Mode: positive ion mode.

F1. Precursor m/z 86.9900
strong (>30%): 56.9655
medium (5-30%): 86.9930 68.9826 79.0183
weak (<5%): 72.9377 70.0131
Reads as inorganic or metal-containing ion. (p = 0.80). Observed at 68 s.

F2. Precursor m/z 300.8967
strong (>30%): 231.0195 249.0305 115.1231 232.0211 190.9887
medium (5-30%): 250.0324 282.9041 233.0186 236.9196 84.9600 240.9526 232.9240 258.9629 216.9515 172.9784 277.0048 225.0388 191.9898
No formula scored well. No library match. Observed at 68 s.

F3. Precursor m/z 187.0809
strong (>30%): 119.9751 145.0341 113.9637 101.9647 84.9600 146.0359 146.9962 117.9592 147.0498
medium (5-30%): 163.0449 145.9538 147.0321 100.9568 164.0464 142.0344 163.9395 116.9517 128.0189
Losses from the precursor: C3H6 to 145.0341. No formula scored well. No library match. Observed at 66 s.

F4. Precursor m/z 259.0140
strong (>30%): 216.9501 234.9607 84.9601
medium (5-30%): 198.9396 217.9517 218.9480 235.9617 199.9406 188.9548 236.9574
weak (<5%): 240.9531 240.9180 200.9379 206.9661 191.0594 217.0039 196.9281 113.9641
Reads as inorganic or metal-containing ion. (p = 0.80). Observed at 67 s.

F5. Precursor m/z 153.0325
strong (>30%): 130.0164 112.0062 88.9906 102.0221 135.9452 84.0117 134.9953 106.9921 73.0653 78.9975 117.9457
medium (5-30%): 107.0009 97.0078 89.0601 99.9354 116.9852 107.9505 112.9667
Losses from the precursor: C2H6O to 106.9921. By mass alone: 89.0601 C4H9O2+, 73.0653 C4H9O+. Often a marker: 89.0601 (polyethylene glycol unit); isomers are possible. No formula scored well. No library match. Observed at 65 s.

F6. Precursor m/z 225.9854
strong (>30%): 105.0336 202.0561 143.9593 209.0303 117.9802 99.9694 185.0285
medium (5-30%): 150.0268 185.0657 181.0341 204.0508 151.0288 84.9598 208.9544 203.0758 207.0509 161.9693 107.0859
Reads as iron adduct ion (FeC7H10N2OS+). This scan alone may not settle the call. (p = 0.76). Observed at 66 s.

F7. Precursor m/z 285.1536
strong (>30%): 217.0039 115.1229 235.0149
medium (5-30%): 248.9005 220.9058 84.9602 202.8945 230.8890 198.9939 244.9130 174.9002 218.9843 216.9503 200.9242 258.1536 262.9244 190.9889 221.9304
Reads as inorganic or metal-containing ion. This scan alone may not settle the call. (p = 0.78). Observed at 67 s.

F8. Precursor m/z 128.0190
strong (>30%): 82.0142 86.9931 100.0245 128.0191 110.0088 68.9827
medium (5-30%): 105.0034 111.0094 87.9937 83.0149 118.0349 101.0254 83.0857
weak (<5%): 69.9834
Reads as magnesium adduct ion (MgC3H6NO3+). (p = 0.56). Observed at 65 s.

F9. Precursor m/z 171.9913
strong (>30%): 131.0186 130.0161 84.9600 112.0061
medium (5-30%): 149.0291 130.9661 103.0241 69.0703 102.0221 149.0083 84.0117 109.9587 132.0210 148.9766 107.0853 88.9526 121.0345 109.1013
Reads as inorganic or metal-containing ion. This scan alone may not settle the call. (p = 0.78). Observed at 66 s.

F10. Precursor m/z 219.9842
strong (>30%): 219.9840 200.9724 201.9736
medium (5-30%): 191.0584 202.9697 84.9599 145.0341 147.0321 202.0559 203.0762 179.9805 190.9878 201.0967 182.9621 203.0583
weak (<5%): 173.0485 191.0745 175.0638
Reads as iron adduct ion (FeC6H12O3S+). (p = 0.62). Observed at 65 s.

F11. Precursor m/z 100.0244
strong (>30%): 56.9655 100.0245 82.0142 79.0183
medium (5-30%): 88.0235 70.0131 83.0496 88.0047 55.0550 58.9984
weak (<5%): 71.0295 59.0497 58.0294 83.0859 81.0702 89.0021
Losses from the precursor: H2O to 82.0142, CH2O to 70.0131. No formula scored well. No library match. Observed at 65 s.

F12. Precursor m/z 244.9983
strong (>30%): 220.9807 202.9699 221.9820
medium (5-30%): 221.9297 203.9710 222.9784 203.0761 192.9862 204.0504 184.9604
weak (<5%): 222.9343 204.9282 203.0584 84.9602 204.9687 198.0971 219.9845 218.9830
Reads as inorganic or metal-containing ion. (p = 0.80). Observed at 69 s.

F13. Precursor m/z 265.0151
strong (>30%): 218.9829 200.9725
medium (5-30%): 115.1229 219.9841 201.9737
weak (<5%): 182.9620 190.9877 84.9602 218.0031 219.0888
Reads as inorganic or metal-containing ion. (p = 0.80). Observed at 67 s.

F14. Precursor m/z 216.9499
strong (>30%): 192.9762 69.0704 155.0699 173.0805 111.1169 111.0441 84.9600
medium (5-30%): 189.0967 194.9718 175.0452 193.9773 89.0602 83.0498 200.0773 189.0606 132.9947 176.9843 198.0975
No formula scored well. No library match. Observed at 66 s.

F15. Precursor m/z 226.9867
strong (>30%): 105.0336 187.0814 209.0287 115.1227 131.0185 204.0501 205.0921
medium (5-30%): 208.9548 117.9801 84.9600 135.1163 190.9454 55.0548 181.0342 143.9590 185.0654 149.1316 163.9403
No formula scored well. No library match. Observed at 67 s.

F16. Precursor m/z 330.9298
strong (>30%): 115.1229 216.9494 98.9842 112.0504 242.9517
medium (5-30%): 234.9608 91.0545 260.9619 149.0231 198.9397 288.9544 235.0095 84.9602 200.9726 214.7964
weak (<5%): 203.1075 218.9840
Reads as inorganic or metal-containing ion. (p = 0.80). Observed at 69 s.

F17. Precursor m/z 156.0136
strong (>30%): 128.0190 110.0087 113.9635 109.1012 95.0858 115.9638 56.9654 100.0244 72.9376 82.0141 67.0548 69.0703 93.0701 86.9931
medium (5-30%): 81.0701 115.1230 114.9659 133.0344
Reads as inorganic or metal-containing ion. This scan alone may not settle the call. (p = 0.78). Observed at 66 s.

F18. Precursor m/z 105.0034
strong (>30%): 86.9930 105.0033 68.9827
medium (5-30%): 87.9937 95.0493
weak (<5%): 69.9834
Losses from the precursor: H2O to 86.9930, 2 H2O to 68.9827. No formula scored well. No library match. Observed at 65 s.

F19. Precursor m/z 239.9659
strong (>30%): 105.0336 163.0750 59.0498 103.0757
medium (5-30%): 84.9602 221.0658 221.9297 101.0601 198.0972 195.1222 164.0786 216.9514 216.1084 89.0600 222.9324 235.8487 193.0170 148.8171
Reads as inorganic or metal-containing ion. This scan alone may not settle the call. (p = 0.78). Observed at 65 s.

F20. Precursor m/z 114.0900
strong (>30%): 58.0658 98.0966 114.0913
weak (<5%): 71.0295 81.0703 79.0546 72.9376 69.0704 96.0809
C6H12NO+; most likely C6H11NO as [M+H]+. No structure assigned. (p = 0.88). Observed at 68 s.
Peaks: m/z 58.0658 C3H8N+ | m/z 114.0913 C6H12NO+ (precursor)

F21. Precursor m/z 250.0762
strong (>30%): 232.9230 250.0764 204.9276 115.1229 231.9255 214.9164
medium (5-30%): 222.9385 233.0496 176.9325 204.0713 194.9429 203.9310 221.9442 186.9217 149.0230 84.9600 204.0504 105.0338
Losses from the precursor: NH3 to 233.0496, CH2O2 to 204.0713. No formula scored well. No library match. Observed at 69 s.

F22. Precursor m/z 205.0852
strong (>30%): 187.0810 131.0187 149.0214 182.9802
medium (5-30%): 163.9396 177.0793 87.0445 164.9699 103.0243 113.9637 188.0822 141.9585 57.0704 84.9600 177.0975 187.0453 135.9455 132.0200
By mass alone: 87.0445 C4H7O2+, 57.0704 C4H9+. No formula scored well. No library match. Observed at 67 s.

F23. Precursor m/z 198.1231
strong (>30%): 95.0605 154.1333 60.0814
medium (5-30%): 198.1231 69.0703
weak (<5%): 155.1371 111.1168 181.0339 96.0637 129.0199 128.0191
[M+H]+ of C9H15N3O2, probably Hercynine, C[N+](C)(C)C(Cc1cnc[nH]1)C(=O)[O-]. (p = 0.75). Observed at 68 s.
Peaks: m/z 60.0814 C3H10N+ protonated trimethylamine | m/z 69.0703 C5H9+ | m/z 95.0605 C5H7N2+ | m/z 154.1333 C8H16N3+ | m/z 198.1231 C9H16N3O2+ (precursor)
Structure candidates for C9H15N3O2 [M+H]+, most likely first: Hercynine, C[N+](C)(C)C(Cc1cnc[nH]1)C(=O)[O-], p=75% | something else, p=25%

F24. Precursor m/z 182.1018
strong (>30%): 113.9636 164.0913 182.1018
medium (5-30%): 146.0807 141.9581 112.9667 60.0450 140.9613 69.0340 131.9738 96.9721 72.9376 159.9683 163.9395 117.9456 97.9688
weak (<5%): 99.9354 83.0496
C6H16NO5+; most likely C6H15NO5 as [M+H]+. No structure assigned. Observed at 68 s.

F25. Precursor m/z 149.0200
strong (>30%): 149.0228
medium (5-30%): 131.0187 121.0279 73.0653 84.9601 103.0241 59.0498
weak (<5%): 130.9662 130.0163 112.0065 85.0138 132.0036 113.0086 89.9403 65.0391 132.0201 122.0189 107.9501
By mass alone: 65.0391 C5H5+. No formula scored well. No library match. Observed at 65 s.

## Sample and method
Organisms in the study include: Bacteria, Fungi
Acquired on: Q Exactive Plus
Setting: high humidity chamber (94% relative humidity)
Material: building material coupon swab
Data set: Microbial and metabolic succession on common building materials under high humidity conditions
